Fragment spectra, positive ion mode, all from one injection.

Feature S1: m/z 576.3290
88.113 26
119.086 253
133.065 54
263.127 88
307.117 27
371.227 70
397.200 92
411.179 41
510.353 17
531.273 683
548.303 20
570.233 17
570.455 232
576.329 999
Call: Losses from the precursor: C2H7N to 531.273. Small ions: 119.086 C9H11+. Retention 126 s.

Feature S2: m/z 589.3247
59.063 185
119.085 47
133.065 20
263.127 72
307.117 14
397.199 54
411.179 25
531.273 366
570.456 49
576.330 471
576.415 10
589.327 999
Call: Best ion formula, uncertain: C35H45N2O6+. This ion alone may not settle the call. Retention 126 s.

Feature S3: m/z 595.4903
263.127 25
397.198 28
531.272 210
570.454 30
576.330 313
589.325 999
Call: Best ion formula, uncertain: C36H67O6+. This ion alone may not settle the call. Some main peaks are unassigned, so the spectrum may be mixed. Retention 126 s.

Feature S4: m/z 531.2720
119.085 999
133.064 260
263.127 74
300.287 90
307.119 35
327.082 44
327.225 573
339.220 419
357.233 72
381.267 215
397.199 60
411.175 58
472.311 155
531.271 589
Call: Ranked ion formulas (unconfirmed): C25H43N2O8S+ 0.09. Small ions: 119.085 C9H11+. Retention 146 s.

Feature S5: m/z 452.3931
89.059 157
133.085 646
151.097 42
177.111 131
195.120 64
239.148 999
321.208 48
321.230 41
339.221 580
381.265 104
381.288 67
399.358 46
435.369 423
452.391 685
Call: Tentatively CCCCCCCCCCCCCCOCCOCCOCCOCCOCCO or a related isomer (C24H50O6, [M+NH4]+). Class: Organooxygen compounds. Retention 148 s.
Ranked candidates for C24H50O6 [M+NH4]+: CCCCCCCCCCCCCCOCCOCCOCCOCCOCCO: 43% | CCCCCCCCCCCCC(C)OCCOCCOCCOCCOCCO (in silico): 5% | other: 52%
Peak formulas, by exact mass: 151.097 C6H15O4+ | 239.148 C10H23O6+ | 435.369 C24H51O6+ loss of NH3 | 452.391 C24H54NO6+ precursor

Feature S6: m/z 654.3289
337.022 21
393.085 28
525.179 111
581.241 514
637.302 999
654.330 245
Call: [M+NH4]+ of C33H50O8P2; best candidate, uncertain: CC(C)(C)c1ccc(OP2(=O)OCC3(CO2)COP(=O)(Oc2ccc(C(C)(C)C)cc2C(C)(C)C)OC3)c(C(C)(C)C)c1. Retention 154 s.
Ranked candidates for C33H50O8P2 [M+NH4]+: CC(C)(C)c1ccc(OP2(=O)OCC3(CO2)COP(=O)(Oc2ccc(C(C)(C)C)cc2C(C)(C)C)OC3)c(C(C)(C)C)c1: 63% | other: 37%
Peak formulas, by exact mass: 525.179 C25H35O8P2+ | 581.241 C29H43O8P2+ loss of C4H11N | 637.302 C33H51O8P2+ loss of NH3 | 654.330 C33H54NO8P2+ precursor

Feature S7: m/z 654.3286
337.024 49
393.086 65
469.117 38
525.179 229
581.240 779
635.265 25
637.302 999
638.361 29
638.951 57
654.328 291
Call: [M+NH4]+ of C33H50O8P2; best candidate, uncertain: CC(C)(C)c1ccc(OP2(=O)OCC3(CO2)COP(=O)(Oc2ccc(C(C)(C)C)cc2C(C)(C)C)OC3)c(C(C)(C)C)c1. Retention 165 s.
Ranked candidates for C33H50O8P2 [M+NH4]+: CC(C)(C)c1ccc(OP2(=O)OCC3(CO2)COP(=O)(Oc2ccc(C(C)(C)C)cc2C(C)(C)C)OC3)c(C(C)(C)C)c1: 63% | other: 37%
Peak formulas, by exact mass: 393.086 C15H23O8P2+ | 525.179 C25H35O8P2+ | 581.240 C29H43O8P2+ loss of C4H11N | 637.302 C33H51O8P2+ loss of NH3 | 654.328 C33H54NO8P2+ precursor

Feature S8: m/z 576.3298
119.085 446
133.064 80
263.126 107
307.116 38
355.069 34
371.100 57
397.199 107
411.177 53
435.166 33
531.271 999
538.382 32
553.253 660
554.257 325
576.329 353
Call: Losses from the precursor: C2H7N to 531.271. Small ions: 119.085 C9H11+. Retention 183 s.

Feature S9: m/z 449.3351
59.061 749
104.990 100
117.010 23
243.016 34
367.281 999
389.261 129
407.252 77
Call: Best ion formula, uncertain: C26H45N2O4+. This ion alone may not settle the call. Retention 194 s.
Peak formulas, by exact mass: 59.061 C2H7N2+ | 367.281 C22H39O4+ loss of C4H6N2

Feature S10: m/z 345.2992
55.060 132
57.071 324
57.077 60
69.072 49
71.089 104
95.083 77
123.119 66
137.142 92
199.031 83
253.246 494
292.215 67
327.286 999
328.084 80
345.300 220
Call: Composition C20H41O4+; not identified further. A better scan would help confirm this. Retention 199 s.

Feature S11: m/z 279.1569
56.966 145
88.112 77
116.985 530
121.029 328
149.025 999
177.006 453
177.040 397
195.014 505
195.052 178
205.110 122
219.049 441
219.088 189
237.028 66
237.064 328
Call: Likely formula C16H22O4 ([M+H]+, ion C16H23O4+). Some main peaks are unassigned, so the spectrum may be mixed. Retention 207 s.

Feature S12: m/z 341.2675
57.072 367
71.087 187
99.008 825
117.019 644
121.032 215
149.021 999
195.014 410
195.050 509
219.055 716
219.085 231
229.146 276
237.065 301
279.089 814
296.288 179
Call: Likely formula C20H36O4 ([M+H]+, ion C20H37O4+). Some main peaks are unassigned, so the spectrum may be mixed. Retention 207 s.

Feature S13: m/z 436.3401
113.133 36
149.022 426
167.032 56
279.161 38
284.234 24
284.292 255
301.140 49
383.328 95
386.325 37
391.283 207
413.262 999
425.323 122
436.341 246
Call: Composition C26H46NO4+; not identified further. A better scan would help confirm this. Retention 210 s.

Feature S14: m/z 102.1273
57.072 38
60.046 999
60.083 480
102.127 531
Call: Best ion formula, uncertain: C6H16N+. Some main peaks are unassigned, so the spectrum may be mixed. Retention 223 s.

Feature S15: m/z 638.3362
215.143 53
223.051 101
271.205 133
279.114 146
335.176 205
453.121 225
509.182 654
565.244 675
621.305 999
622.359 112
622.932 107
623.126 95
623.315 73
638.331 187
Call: Best ion formula, uncertain: C33H54NO7P2+. Retention 293 s.
Ranked candidates for C33H50O7P2 [M+NH4]+: CC(C)(C)c1ccc(OP2OCC3(CO2)COP(=O)(Oc2ccc(C(C)(C)C)cc2C(C)(C)C)OC3)c(C(C)(C)C)c1: 39% | other: 61%
Peak formulas, by exact mass: 215.143 C15H19O+ | 223.051 C11H12O3P+ | 271.205 C19H27O+ | 453.121 C21H27O7P2+ | 509.182 C25H35O7P2+ | 565.244 C29H43O7P2+ loss of C4H11N | 621.305 C33H51O7P2+ loss of NH3 | 638.331 C33H54NO7P2+ precursor

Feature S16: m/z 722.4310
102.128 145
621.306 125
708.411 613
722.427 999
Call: Ranked ion formulas (unconfirmed): C35H64NO14+ 0.14. Small ions: 102.128 C6H16N+. Retention 296 s.

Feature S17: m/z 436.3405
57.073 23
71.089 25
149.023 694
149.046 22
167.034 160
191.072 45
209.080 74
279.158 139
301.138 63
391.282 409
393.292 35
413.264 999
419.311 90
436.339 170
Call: Likely formula C26H42O4 ([M+NH4]+, ion C26H46NO4+). Class: Benzene and substituted derivatives. A better scan would help confirm this. Retention 303 s.
Peak formulas, by exact mass: 149.023 C8H5O3+ | 167.034 C8H7O4+ | 209.080 C11H13O4+ | 279.158 C16H23O4+ | 391.282 C24H39O4+ loss of C2H7N | 419.311 C26H43O4+ loss of NH3 | 436.339 C26H46NO4+ precursor

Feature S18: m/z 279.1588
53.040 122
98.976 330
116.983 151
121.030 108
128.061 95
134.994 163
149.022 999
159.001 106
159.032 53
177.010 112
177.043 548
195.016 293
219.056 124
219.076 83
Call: Likely formula C16H22O4 ([M+H]+, ion C16H23O4+). Retention 312 s.

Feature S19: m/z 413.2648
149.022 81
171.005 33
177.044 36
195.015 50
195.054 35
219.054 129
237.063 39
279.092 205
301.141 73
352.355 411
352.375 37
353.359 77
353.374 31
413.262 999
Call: Likely formula C24H38O4 ([M+Na]+, ion C24H38NaO4+). Retention 313 s.

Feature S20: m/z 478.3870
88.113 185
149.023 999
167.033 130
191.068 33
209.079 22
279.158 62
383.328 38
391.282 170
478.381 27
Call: Best ion formula, uncertain: C29H52NO4+. Retention 320 s.
Peak formulas, by exact mass: 88.113 C5H14N+ | 149.023 C8H5O3+ | 167.033 C8H7O4+ | 279.158 C16H23O4+ | 391.282 C24H39O4+ loss of C5H13N

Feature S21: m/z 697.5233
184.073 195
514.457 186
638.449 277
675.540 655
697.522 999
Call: Composition C37H75N2NaO6P+; not identified further. Retention 321 s.
Peak formulas, by exact mass: 638.449 C34H66NNaO6P+ loss of C3H9N | 697.522 C37H75N2NaO6P+ precursor

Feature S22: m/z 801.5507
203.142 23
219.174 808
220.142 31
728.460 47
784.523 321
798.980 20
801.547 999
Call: [M+NH4]+ of C48H69N3O6; best candidate, uncertain: Irganox 3114, CC(C)(C)c1cc(Cn2c(=O)n(Cc3cc(C(C)(C)C)c(O)c(C(C)(C)C)c3)c(=O)n(Cc3cc(C(C)(C)C)c(O)c(C(C)(C)C)c3)c2=O)cc(C(C)(C)C)c1O. Class: Benzene and substituted derivatives. Retention 346 s.
Ranked candidates for C48H69N3O6 [M+NH4]+: Irganox 3114, CC(C)(C)c1cc(Cn2c(=O)n(Cc3cc(C(C)(C)C)c(O)c(C(C)(C)C)c3)c(=O)n(Cc3cc(C(C)(C)C)c(O)c(C(C)(C)C)c3)c2=O)cc(C(C)(C)C)c1O: 66% | other: 34%
Peak formulas, by exact mass: 219.174 C15H23O+ | 728.460 C44H62N3O6+ loss of C4H11N | 784.523 C48H70N3O6+ loss of NH3 | 801.547 C48H73N4O6+ precursor

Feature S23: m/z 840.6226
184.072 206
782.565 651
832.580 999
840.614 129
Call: Best ion formula, uncertain: C47H88N2O8P+. The selected precursor is its M+1 isotope peak. Retention 377 s.

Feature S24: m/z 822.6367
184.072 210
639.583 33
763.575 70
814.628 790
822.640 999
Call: Best ion formula, uncertain: C48H89NO7P+. Retention 467 s.

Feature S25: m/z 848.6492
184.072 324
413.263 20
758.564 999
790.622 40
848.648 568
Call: Likely formula C50H90NO7P ([M+H]+, ion C50H91NO7P+). Retention 476 s.
Peak formulas, by exact mass: 184.072 C5H15NO4P+ | 848.648 C50H91NO7P+ precursor

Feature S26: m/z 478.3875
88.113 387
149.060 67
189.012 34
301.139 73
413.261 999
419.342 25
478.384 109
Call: Best ion formula, uncertain: C29H52NO4+. A better scan would help confirm this. Some main peaks are unassigned, so the spectrum may be mixed. Retention 495 s.

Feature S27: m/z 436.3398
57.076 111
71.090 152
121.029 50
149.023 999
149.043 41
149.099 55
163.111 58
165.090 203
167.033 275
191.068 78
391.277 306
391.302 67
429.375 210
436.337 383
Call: Likely formula C26H42O4 ([M+NH4]+, ion C26H46NO4+). Class: Benzene and substituted derivatives. A better scan would help confirm this. Retention 505 s.
Peak formulas, by exact mass: 121.029 C7H5O2+ | 149.023 C8H5O3+ | 163.111 C11H15O+ | 165.090 C10H13O2+ | 167.033 C8H7O4+ | 191.068 C11H11O3+ | 436.337 C26H46NO4+ precursor

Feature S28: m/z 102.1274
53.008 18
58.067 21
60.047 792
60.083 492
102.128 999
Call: Best ion formula, uncertain: C6H16N+. Some main peaks are unassigned, so the spectrum may be mixed. Retention 510 s.

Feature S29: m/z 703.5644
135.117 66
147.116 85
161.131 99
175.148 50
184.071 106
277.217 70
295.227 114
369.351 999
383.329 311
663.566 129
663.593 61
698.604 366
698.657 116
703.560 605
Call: Best ion formula, uncertain: C45H76NaO4+. Retention 515 s.
Peak formulas, by exact mass: 135.117 C10H15+ | 147.116 C11H15+ | 161.131 C12H17+ | 175.148 C13H19+ | 277.217 C18H29O2+ | 295.227 C18H31O3+ | 369.351 C27H45+ | 703.560 C45H76NaO4+ precursor

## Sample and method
Organism: Homo sapiens
Material: plasma
Study: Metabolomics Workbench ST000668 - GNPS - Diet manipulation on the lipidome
